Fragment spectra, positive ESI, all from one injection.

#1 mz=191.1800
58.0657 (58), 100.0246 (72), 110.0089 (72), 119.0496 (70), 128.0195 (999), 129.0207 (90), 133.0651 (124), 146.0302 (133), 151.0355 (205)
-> Tentative composition C14H23+. This scan alone may not settle the call. Some main peaks are unassigned, so the spectrum may be mixed. Observed at 6.0 min.

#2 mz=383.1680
64.9779 (99), 90.9768 (321), 91.8920 (78), 121.0627 (999, C6H10NaO+), 123.0420 (807, C5H8NaO2+), 124.0453 (72), 135.0785 (477, C7H12NaO+), 137.0577 (963, C6H10NaO2+), 151.0734 (164, C7H12NaO2+), 163.0738 (98, C8H12NaO2+), 164.0810 (224), 165.0526 (120, C7H10NaO3+), 178.0966 (102), 179.0681 (333, C8H12NaO3+), 246.9456 (85), 253.1051 (150, C11H18NaO5+), 377.8237 (71), 383.1678 (172, precursor)
-> Tentative composition C17H28NaO8+. This ion alone may not settle the call. Estimated probability 0.78. Observed at 6.0 min.

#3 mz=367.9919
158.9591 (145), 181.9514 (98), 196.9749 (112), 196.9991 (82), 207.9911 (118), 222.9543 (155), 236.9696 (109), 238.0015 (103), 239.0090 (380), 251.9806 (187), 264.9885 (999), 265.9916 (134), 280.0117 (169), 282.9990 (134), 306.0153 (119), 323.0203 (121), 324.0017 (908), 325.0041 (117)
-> Likely metal adduct ion. Estimated probability 0.78. Observed at 6.0 min.

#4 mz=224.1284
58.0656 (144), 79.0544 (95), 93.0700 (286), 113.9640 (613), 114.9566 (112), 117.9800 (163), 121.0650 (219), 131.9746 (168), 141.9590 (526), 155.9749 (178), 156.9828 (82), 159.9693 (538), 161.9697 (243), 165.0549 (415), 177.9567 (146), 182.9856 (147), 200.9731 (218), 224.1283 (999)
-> Tentative composition C12H18NO3+. The call may need more than this one scan. Some main peaks are unassigned, so the spectrum may be mixed. Observed at 6.0 min.

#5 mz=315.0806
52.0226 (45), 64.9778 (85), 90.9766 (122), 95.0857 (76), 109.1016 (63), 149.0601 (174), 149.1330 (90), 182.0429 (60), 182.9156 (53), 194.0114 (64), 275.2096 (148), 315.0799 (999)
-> Likely EDTA, O=C(O)CN(CCN(CC(=O)O)CC(=O)O)CC(=O)O (C10H16N2O8, [M+Na]+). Observed at 6.0 min.

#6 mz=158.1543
55.9349 (101), 57.0704 (89, C4H9+), 70.0654 (224, C4H8N+), 72.0811 (999, C4H10N+), 86.0840 (68), 86.0966 (63, C5H12N+), 90.9767 (977), 98.0966 (490, C6H12N+), 102.0914 (291, C5H12NO+), 113.9639 (228), 114.0916 (236, C6H12NO+), 115.0950 (52), 115.1232 (242), 125.0030 (49), 128.9511 (98), 131.9745 (164), 141.1390 (134), 158.1541 (963, precursor)
-> Ion C9H20NO+, likely [M+H]+ of C9H19NO; structure open. Estimated probability 0.88. Observed at 6.0 min.
Possible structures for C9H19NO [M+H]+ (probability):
N-(2-methylpropyl)pentanamide, CCCCC(=O)NCC(C)C 11%
3-methyl-N-(2-methylpropyl)butanamide, CC(C)CNC(=O)CC(C)C 8%
N,N-dibutylformamide, CCCCN(C=O)CCCC 4%
other 77%

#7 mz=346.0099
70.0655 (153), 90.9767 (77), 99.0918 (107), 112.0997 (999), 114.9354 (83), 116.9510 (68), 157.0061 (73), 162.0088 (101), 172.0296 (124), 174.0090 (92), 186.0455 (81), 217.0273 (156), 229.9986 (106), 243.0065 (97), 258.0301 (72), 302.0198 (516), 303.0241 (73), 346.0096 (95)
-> Precursor loses CO2 to 302.0198. Fragments with one fitting formula: 99.0918 C5H11N2+, 70.0655 C4H8N+. No formula scored well. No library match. Observed at 6.1 min.

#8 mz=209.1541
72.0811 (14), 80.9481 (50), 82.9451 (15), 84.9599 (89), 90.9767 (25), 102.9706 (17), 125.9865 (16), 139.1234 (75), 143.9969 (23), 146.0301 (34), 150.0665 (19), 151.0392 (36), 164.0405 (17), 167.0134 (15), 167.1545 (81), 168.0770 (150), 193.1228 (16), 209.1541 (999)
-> Tentative composition C13H21O2+. The call may need more than this one scan. Observed at 6.1 min.

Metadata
Organism: Rattus norvegicus
Acquired on: Q Exactive
Sex: male
Study: Nicotine Feeding Response Metabolomics
Repository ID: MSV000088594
